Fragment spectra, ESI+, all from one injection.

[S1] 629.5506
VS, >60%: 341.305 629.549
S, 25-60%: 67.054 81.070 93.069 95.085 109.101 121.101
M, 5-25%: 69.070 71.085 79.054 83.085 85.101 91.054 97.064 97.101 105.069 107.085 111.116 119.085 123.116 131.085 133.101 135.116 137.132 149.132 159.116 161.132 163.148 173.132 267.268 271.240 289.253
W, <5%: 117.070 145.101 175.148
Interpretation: Tentative composition C41H73O4+. Estimated probability 0.74. RT 25.6 min.
Annotated peaks: 629.549 = C41H73O4+ (precursor) | 341.305 = C21H41O3+ | 267.268 = C18H35O+ | 175.148 = C13H19+ | 173.132 = C13H17+ | 163.148 = C12H19+ | 161.132 = C12H17+ | 159.116 = C12H15+ | 149.132 = C11H17+ | 145.101 = C11H13+ | 137.132 = C10H17+ | 135.116 = C10H15+ | 133.101 = C10H13+ | 131.085 = C10H11+ | 123.116 = C9H15+ | 121.101 = C9H13+ | 119.085 = C9H11+ | 117.070 = C9H9+ | 111.116 = C8H15+ | 109.101 = C8H13+ | 107.085 = C8H11+ | 105.069 = C8H9+ | 97.101 = C7H13+ | 97.064 = C6H9O+ | 95.085 = C7H11+ | 93.069 = C7H9+ | 91.054 = C7H7+ | 85.101 = C6H13+ | 83.085 = C6H11+ | 81.070 = C6H9+ | 79.054 = C6H7+ | 71.085 = C5H11+ | 69.070 = C5H9+ | 67.054 = C5H7+

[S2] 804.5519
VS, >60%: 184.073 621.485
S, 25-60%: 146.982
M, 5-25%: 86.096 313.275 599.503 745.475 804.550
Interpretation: Tentative composition C44H80NNaO8P+. Class: Glycerophospholipids. Estimated probability 0.62. RT 25.6 min.
Annotated peaks: 804.550 = C44H80NNaO8P+ (precursor) | 745.475 = C41H71NaO8P+ (C3H9N lost) | 599.503 = C39H67O4+ | 146.982 = C2H5NaO4P+ | 86.096 = C5H12N+

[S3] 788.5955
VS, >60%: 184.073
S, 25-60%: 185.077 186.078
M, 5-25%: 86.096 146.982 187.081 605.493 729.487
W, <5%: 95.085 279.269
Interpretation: Tentative composition C47H83NO6P+. Another ion of the same compound would help confirm this. Estimated probability 0.81. RT 25.6 min.
Annotated peaks: 605.493 = C41H65O3+ | 184.073 = C5H15NO4P+ | 86.096 = C5H12N+

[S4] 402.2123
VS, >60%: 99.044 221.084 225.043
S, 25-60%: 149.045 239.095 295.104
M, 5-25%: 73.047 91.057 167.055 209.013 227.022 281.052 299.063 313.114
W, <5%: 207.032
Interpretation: Reads as siloxane background ion. Estimated probability 0.95. RT 25.5 min.

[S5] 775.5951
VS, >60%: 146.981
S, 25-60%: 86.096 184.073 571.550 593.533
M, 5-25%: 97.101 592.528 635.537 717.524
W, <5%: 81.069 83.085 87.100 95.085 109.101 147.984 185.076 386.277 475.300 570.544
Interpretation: Tentative composition C42H84N2O8P+. A better scan would help confirm this. RT 25.6 min.

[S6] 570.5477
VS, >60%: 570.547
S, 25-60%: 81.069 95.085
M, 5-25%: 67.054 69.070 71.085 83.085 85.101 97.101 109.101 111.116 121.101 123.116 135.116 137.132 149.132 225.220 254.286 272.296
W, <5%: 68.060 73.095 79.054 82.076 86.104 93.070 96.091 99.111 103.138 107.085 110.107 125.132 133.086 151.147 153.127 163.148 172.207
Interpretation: Low-mass fragments fit 163.148 C12H19+, 153.127 C10H17O+, 151.147 C11H19+, 149.132 C11H17+, 137.132 C10H17+, 135.116 C10H15+, 125.132 C9H17+, 123.116 C9H15+, 121.101 C9H13+, 111.116 C8H15+, 109.101 C8H13+, 107.085 C8H11+, 97.101 C7H13+, 95.085 C7H11+, 93.070 C7H9+, 85.101 C6H13+, 83.085 C6H11+, 81.069 C6H9+, 79.054 C6H7+, 71.085 C5H11+, 69.070 C5H9+, 67.054 C5H7+. RT 25.7 min.

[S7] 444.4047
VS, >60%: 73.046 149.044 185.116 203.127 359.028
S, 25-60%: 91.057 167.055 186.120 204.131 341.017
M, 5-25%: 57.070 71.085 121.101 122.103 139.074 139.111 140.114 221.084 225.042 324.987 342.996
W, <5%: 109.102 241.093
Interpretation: Ion C26H54NO4+, likely [M+NH4]+ of C26H50O4; structure open. Some main peaks are unassigned, so the spectrum may be mixed. RT 25.5 min.

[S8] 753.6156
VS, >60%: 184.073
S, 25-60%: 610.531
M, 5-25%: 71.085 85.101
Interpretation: Low-mass fragments fit 85.101 C6H13+, 71.085 C5H11+. RT 25.7 min.

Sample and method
Organism or sample type: Homo sapiens
Instrument: Orbitrap Eclipse
Material: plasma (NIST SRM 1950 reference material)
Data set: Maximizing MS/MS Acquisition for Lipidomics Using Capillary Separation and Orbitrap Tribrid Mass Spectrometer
Keywords: lipidomics, nanoLC, tribrid instrument
